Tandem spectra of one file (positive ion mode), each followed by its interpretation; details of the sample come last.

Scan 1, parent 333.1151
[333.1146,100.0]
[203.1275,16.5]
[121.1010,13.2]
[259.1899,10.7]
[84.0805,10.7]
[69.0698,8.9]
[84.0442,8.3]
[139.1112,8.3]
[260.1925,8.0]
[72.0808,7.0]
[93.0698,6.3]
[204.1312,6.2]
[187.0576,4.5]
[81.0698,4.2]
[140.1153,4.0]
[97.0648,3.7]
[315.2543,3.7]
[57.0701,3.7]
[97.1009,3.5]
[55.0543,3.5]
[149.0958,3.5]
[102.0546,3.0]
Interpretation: Neutral losses: C6H10O4 to 187.0576. Small ions: 149.0958 C10H13O+, 139.1112 C9H15O+, 121.1010 C9H13+, 102.0546 C4H8NO2+, 97.1009 C7H13+, 97.0648 C6H9O+, 93.0698 C7H9+, 84.0805 C5H10N+, 84.0442 C4H6NO+, 81.0698 C6H9+, 72.0808 C4H10N+, 69.0698 C5H9+, 57.0701 C4H9+, 55.0543 C4H7+. Possible markers: 84.0805 (lysine or pipecolate immonium), 84.0442 (glutamate or glutamine fragment). tR 1.1 min.

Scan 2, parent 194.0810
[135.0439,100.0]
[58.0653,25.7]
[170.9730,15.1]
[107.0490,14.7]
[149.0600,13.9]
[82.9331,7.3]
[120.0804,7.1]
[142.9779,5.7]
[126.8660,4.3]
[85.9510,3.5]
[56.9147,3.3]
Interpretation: Ion formula C10H12NO3+; adduct and structure open. A better scan would help confirm this. (p = 0.97). tR 2.2 min.
Structure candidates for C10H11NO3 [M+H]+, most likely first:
Phenylacetylglycine, O=C(O)CNC(=O)Cc1ccccc1, p=20%
other, p=80%
Peak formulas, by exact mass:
149.0600 C9H9O2+ (loss of CH3NO)
135.0439 C8H7O2+ (loss of C2H5NO)
120.0804 C8H10N+ (loss of C2H2O3)
107.0490 C7H7O+ (loss of C3H5NO2)
58.0653 C3H8N+

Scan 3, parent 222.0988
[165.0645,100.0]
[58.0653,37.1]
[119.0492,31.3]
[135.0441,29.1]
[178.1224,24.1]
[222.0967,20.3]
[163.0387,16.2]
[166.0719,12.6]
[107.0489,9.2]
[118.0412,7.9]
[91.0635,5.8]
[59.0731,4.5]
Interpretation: Best ion formula, uncertain: C9H12N5O2+. Likely class: Pteridines and derivatives. (p = 0.69). tR 3.2 min.
Peak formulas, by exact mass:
222.0967 C9H12N5O2+ (precursor)
166.0719 C6H8N5O+ (loss of C3H4O)
165.0645 C6H7N5O+•
58.0653 C3H8N+

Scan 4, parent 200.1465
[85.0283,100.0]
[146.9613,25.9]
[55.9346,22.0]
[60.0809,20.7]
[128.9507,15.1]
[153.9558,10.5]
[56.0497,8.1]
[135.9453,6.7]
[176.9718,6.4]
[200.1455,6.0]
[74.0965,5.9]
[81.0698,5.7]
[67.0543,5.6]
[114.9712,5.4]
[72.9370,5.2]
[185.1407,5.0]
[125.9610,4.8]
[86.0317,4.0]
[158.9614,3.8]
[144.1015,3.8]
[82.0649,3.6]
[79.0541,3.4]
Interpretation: Small ions: 81.0698 C6H9+, 74.0965 C4H12N+, 67.0543 C5H7+, 60.0809 C3H10N+, 56.0497 C3H6N+. tR 3.8 min.

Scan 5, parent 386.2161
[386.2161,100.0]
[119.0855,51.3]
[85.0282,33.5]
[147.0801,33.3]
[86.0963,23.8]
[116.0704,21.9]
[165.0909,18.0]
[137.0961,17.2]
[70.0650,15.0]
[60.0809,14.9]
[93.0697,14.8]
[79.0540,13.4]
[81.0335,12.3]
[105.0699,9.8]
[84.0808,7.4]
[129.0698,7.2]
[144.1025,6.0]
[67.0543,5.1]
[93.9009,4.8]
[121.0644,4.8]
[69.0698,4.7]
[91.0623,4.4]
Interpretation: Small ions: 165.0909 C10H13O2+, 137.0961 C9H13O+, 129.0698 C10H9+, 121.0644 C8H9O+, 119.0855 C9H11+, 116.0704 C5H10NO2+, 105.0699 C8H9+, 93.0697 C7H9+, 86.0963 C5H12N+, 85.0282 C4H5O2+, 84.0808 C5H10N+, 81.0335 C5H5O+, 79.0540 C6H7+, 70.0650 C4H8N+, 69.0698 C5H9+, 67.0543 C5H7+, 60.0809 C3H10N+. Possible markers: 86.0963 (leucine or isoleucine immonium), 85.0282 (the acylcarnitine marker), 70.0650 (proline immonium). Formula candidates: C19H32NO7+ (score 0.39, explains 94%). tR 4.1 min.

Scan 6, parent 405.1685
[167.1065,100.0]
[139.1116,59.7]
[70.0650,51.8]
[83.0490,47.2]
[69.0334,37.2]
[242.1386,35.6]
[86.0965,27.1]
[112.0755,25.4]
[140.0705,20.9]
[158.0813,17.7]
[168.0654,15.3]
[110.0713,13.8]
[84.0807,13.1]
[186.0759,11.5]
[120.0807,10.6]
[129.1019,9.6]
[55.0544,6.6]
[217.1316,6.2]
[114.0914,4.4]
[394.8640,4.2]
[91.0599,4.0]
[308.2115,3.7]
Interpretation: Best ion formula, uncertain: C17H29N2O7S+. This ion alone may not settle the call. (p = 0.86). tR 4.1 min.
Peak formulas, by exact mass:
242.1386 C12H20NO4+
186.0759 C8H12NO4+
168.0654 C8H10NO3+
167.1065 C10H15O2+
158.0813 C7H12NO3+
140.0705 C7H10NO2+
139.1116 C9H15O+
129.1019 C6H13N2O+
120.0807 C8H10N+
114.0914 C6H12NO+
112.0755 C6H10NO+
86.0965 C5H12N+
84.0807 C5H10N+
83.0490 C5H7O+
70.0650 C4H8N+
69.0334 C4H5O+
55.0544 C4H7+

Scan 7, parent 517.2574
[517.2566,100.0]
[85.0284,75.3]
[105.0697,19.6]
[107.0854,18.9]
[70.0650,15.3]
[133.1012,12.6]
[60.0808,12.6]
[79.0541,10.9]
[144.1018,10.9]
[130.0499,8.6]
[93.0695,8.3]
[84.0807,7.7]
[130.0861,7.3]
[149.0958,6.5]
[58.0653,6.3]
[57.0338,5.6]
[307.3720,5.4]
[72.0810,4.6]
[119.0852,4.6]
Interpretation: Formula candidates: C24H41N2O8S+ (score 0.67, explains 96%). If C24H41N2O8S+: peaks explained: 149.0958 C10H13O+, 144.1018 C7H14NO2+, 133.1012 C10H13+, 130.0861 C6H12NO2+, 130.0499 C5H8NO3+, 119.0852 C9H11+, 107.0854 C8H11+, 105.0697 C8H9+, 93.0695 C7H9+, 85.0284 C4H5O2+, 84.0807 C5H10N+, 79.0541 C6H7+, 72.0810 C4H10N+, 70.0650 C4H8N+, 60.0808 C3H10N+, 58.0653 C3H8N+, 57.0338 C3H5O+. tR 4.1 min.

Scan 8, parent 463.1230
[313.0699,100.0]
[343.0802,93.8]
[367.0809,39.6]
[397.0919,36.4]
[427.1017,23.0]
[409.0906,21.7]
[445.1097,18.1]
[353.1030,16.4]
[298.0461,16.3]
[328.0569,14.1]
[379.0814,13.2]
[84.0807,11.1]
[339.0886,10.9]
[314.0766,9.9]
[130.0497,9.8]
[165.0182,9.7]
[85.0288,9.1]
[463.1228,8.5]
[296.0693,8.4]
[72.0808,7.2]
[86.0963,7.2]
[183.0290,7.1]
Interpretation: Neutral losses: 2 H2O to 427.1017, 3 H2O to 409.0906. Small ions: 130.0497 C5H8NO3+, 86.0963 C5H12N+, 85.0288 C4H5O2+, 84.0807 C5H10N+, 72.0808 C4H10N+. tR 4.2 min.

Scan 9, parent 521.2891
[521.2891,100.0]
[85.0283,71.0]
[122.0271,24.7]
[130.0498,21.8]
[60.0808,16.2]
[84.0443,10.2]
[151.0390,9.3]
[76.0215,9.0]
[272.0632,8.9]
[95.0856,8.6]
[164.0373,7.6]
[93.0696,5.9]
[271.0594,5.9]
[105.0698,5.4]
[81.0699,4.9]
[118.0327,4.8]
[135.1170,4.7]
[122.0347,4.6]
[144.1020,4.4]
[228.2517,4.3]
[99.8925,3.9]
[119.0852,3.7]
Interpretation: Small ions: 144.1020 C7H14NO2+, 135.1170 C10H15+, 130.0498 C5H8NO3+, 122.0347 C5H4N3O+, 119.0852 C9H11+, 105.0698 C8H9+, 95.0856 C7H11+, 93.0696 C7H9+, 85.0283 C4H5O2+, 84.0443 C4H6NO+, 81.0699 C6H9+, 60.0808 C3H10N+. Possible markers: 85.0283 (the acylcarnitine marker). Formula candidates: C24H45N2O8S+ (score 0.21, explains 86%). tR 4.4 min.

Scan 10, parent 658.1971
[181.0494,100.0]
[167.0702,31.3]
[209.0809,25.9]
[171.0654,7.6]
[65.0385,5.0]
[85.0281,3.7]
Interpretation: Best ion formula, uncertain: C28H36NO17+. (p = 0.74). tR 4.5 min.
Peak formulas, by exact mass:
209.0809 C11H13O4+
181.0494 C9H9O4+
171.0654 C8H11O4+
167.0702 C9H11O3+
65.0385 C5H5+

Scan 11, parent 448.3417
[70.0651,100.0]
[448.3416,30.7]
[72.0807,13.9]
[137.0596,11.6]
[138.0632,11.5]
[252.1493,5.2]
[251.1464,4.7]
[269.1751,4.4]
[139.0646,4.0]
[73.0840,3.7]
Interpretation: Formula candidates: C27H46NO4+ (score 0.78, explains 56%). The first would be C27H45NO4 as [M+H]+. If C27H46NO4+: fragments: 269.1751 C15H25O4+, 137.0596 C8H9O2+, 72.0807 C4H10N+, 70.0651 C4H8N+. tR 4.6 min.

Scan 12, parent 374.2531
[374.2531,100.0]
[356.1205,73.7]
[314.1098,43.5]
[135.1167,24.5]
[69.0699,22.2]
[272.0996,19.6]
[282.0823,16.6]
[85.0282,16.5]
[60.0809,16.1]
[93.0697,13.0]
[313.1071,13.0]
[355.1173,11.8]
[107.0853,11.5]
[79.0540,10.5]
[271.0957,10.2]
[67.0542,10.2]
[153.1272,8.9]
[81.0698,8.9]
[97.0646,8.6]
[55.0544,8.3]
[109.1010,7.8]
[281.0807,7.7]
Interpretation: Best ion formula, uncertain: C19H36NO6+. tR 4.7 min.

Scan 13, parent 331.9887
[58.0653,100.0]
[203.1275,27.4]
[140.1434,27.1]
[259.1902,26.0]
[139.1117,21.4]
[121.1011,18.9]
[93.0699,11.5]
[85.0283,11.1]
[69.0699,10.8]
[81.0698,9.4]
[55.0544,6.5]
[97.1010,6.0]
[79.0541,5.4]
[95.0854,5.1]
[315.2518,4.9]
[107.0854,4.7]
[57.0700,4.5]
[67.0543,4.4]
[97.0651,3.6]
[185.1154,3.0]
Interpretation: Small ions: 121.1011 C9H13+, 97.1010 C7H13+, 95.0854 C7H11+, 93.0699 C7H9+, 85.0283 C4H5O2+, 81.0698 C6H9+, 79.0541 C6H7+, 69.0699 C5H9+, 58.0653 C3H8N+, 55.0544 C4H7+. tR 5.1 min.

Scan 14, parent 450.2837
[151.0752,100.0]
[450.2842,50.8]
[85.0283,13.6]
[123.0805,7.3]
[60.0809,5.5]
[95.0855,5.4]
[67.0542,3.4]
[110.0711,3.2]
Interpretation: Best ion formula, uncertain: C25H40NO6+. (p = 0.66). tR 5.2 min.
Peak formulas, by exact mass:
450.2842 C25H40NO6+ (precursor)
151.0752 C9H11O2+
123.0805 C8H11O+
95.0855 C7H11+
85.0283 C4H5O2+
60.0809 C3H10N+

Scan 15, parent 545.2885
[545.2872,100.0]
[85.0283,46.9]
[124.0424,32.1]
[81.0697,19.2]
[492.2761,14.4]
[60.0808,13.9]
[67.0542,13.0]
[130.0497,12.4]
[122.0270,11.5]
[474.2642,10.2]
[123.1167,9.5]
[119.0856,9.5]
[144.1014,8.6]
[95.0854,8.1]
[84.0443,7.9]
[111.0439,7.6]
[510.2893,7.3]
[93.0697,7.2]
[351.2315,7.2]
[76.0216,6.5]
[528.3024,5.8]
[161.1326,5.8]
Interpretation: Best ion formula, uncertain: C26H45N2O8S+. This ion alone may not settle the call. (p = 0.64). tR 5.3 min.
Peak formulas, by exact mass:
545.2872 C26H45N2O8S+ (precursor)
474.2642 C24H42O7S+•
161.1326 C12H17+
144.1014 C7H14NO2+
130.0497 C5H8NO3+
124.0424 C3H10NO2S+
123.1167 C9H15+
122.0270 C3H8NO2S+
119.0856 C9H11+
111.0439 C6H7O2+
95.0854 C7H11+
93.0697 C7H9+
85.0283 C4H5O2+
84.0443 C4H6NO+
81.0697 C6H9+
76.0216 C2H6NS+
67.0542 C5H7+
60.0808 C3H10N+

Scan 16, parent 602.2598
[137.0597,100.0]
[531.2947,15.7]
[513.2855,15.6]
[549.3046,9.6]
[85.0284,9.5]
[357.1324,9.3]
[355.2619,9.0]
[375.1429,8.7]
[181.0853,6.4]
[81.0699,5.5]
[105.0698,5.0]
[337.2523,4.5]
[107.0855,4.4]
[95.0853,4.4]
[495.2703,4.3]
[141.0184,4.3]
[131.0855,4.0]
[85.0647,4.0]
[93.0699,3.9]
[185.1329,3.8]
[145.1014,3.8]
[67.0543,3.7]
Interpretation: Small ions: 137.0597 C8H9O2+, 85.0284 C4H5O2+, 81.0699 C6H9+. tR 5.3 min.

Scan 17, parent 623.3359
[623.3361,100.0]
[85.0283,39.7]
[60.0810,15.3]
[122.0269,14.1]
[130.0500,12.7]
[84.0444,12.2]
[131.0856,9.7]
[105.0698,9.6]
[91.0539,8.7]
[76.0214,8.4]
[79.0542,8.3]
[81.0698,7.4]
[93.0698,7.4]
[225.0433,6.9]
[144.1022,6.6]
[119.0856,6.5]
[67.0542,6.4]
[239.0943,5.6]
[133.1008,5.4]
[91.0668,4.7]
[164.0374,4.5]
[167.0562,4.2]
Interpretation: Small ions: 167.0562 C6H7N4O2+, 144.1022 C7H14NO2+, 133.1008 C10H13+, 131.0856 C10H11+, 130.0500 C5H8NO3+, 119.0856 C9H11+, 105.0698 C8H9+, 93.0698 C7H9+, 91.0539 C7H7+, 85.0283 C4H5O2+, 84.0444 C4H6NO+, 81.0698 C6H9+, 79.0542 C6H7+, 67.0542 C5H7+, 60.0810 C3H10N+. Possible markers: 91.0539 (benzyl or tropylium), 85.0283 (the acylcarnitine marker), 84.0444 (glutamate or glutamine fragment). Formula candidates: C32H51N2O8S+ (score 0.45, explains 96%). tR 5.4 min.

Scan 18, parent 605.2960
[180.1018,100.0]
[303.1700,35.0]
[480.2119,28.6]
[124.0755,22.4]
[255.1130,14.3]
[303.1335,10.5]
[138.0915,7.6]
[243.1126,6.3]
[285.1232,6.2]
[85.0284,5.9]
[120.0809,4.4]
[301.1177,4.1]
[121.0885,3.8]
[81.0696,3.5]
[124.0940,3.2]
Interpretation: Likely formula C33H40N4O7 ([M+H]+, ion C33H41N4O7+). Likely class: Tetrapyrroles and derivatives. (p = 0.86). tR 5.4 min.
Peak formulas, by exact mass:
480.2119 C26H30N3O6+
303.1700 C17H23N2O3+
303.1335 C16H19N2O4+
301.1177 C16H17N2O4+
285.1232 C16H17N2O3+
255.1130 C15H15N2O2+
243.1126 C14H15N2O2+
180.1018 C10H14NO2+
138.0915 C8H12NO+
124.0755 C7H10NO+
120.0809 C8H10N+
85.0284 C4H5O2+

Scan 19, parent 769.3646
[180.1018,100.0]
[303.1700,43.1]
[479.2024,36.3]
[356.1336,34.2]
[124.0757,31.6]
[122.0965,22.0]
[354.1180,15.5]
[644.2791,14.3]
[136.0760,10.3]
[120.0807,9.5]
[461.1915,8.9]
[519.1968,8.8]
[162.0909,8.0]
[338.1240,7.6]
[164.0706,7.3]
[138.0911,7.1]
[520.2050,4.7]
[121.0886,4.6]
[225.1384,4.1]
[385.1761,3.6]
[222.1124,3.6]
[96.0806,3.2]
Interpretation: Likely formula C39H52N4O12 ([M+H]+, ion C39H53N4O12+). Likely class: Tetrapyrroles and derivatives. (p = 0.76). tR 5.5 min.
Peak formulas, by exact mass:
644.2791 C32H42N3O11+
519.1968 C25H31N2O10+
479.2024 C23H31N2O9+
461.1915 C23H29N2O8+
356.1336 C16H22NO8+
354.1180 C16H20NO8+
338.1240 C16H20NO7+
303.1700 C17H23N2O3+
225.1384 C15H17N2+
180.1018 C10H14NO2+
164.0706 C9H10NO2+
162.0909 C10H12NO+
138.0911 C8H12NO+
136.0760 C8H10NO+
124.0757 C7H10NO+
122.0965 C8H12N+
120.0807 C8H10N+

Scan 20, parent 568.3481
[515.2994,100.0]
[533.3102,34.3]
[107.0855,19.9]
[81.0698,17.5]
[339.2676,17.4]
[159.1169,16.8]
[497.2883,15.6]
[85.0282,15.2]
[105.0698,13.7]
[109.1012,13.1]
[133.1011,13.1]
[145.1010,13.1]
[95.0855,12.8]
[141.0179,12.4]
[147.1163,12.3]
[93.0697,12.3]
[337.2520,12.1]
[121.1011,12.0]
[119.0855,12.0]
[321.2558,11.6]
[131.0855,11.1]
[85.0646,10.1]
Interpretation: Best ion formula, uncertain: C30H50NO9+. This ion alone may not settle the call. (p = 0.88). tR 5.5 min.
Peak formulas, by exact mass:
533.3102 C30H45O8+ (loss of H2O + NH3)
515.2994 C30H43O7+ (loss of 2 H2O + NH3)
497.2883 C30H41O6+ (loss of H9NO3)
339.2676 C24H35O+
159.1169 C12H15+
147.1163 C11H15+
145.1010 C11H13+
141.0179 C6H5O4+
133.1011 C10H13+
131.0855 C10H11+
121.1011 C9H13+
119.0855 C9H11+
109.1012 C8H13+
107.0855 C8H11+
105.0698 C8H9+
95.0855 C7H11+
93.0697 C7H9+
85.0646 C5H9O+
85.0282 C4H5O2+
81.0698 C6H9+

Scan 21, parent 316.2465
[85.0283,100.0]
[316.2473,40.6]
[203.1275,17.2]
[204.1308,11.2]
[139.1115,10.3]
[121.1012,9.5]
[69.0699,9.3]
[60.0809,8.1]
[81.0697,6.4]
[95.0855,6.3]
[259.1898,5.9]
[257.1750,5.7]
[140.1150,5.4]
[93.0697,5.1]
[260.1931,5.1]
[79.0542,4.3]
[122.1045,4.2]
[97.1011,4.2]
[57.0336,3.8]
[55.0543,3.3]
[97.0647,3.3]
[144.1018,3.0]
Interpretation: Small ions: 139.1115 C9H15O+, 95.0855 C7H11+, 93.0697 C7H9+, 85.0283 C4H5O2+, 81.0697 C6H9+, 69.0699 C5H9+, 60.0809 C3H10N+. Possible markers: 85.0283 (the acylcarnitine marker). tR 5.6 min.

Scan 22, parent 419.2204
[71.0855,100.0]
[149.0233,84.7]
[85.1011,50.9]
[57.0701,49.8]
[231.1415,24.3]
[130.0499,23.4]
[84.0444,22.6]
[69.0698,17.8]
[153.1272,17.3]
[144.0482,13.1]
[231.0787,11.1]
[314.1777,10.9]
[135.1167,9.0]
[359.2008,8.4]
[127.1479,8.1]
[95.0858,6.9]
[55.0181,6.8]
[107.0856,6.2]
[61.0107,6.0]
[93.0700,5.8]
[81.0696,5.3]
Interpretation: Formula candidates: C19H35N2O6S+ (score 0.57, explains 96%). The first would be C19H34N2O6S as [M+H]+. If C19H35N2O6S+: main product ions: 359.2008 C17H31N2O4S+, 314.1777 C16H28NO3S+, 231.1415 C12H23O2S+, 231.0787 C9H15N2O3S+, 153.1272 C10H17O+, 149.0233 C8H5O3+, 144.0482 C6H10NOS+, 135.1167 C10H15+, 130.0499 C5H8NO3+, 127.1479 C9H19+, 107.0856 C8H11+, 95.0858 C7H11+, 93.0700 C7H9+, 85.1011 C6H13+, 84.0444 C4H6NO+, 81.0696 C6H9+, 71.0855 C5H11+, 69.0698 C5H9+, 61.0107 C2H5S+, 57.0701 C4H9+, 55.0181 C3H3O+. tR 5.8 min.

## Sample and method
Species: Mus musculus
Instrument: Q Exactive
Preparation in this study: Tissue and feces homogenized in PBS, extracted with cold 70% methanol, diluted 1:1 with internal standard; C18 UPLC (12 min gradient), Q Exactive positive mode data-dependent MS/MS.
This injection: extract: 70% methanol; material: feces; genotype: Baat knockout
Study: BAAT knockout mouse metabolome
